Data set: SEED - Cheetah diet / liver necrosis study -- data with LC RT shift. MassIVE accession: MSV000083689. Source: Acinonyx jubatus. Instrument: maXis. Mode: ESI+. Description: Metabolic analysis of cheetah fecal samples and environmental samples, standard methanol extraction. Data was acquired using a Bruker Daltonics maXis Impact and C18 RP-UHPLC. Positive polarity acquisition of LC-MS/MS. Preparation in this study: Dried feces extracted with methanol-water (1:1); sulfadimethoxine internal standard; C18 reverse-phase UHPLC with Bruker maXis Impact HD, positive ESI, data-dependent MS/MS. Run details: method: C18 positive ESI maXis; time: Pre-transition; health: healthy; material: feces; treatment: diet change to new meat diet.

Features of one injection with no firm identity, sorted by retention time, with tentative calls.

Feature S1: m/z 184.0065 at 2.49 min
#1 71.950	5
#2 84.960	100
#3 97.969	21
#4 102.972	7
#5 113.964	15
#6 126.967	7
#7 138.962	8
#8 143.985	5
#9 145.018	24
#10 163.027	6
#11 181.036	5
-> Likely inorganic or metal-containing ion.

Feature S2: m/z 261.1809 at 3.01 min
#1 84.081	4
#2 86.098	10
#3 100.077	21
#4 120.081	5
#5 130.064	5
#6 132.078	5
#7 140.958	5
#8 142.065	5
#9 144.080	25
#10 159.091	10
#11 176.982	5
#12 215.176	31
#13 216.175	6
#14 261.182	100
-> Tentative composition C12H25N2O4+. This scan alone may not settle the call.
Peak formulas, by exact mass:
  84.081 C5H10N+
  100.077 C5H10NO+
  120.081 C8H10N+
  142.065 C10H8N+
  159.091 C10H11N2+
  215.176 C11H23N2O2+ loss of CH2O2
  261.182 C12H25N2O4+ precursor

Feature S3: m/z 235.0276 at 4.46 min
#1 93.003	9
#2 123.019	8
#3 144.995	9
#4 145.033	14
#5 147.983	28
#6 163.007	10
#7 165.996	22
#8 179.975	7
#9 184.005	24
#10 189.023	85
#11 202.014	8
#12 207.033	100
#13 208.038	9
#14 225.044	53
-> Likely siloxane background ion.

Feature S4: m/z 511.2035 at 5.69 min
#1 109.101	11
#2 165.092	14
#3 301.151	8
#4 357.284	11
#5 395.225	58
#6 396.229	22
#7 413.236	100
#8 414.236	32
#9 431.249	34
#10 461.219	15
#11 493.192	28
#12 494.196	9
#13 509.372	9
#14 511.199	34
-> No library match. Formula: undetermined. Fragments with one fitting formula: 109.101 C8H13+.
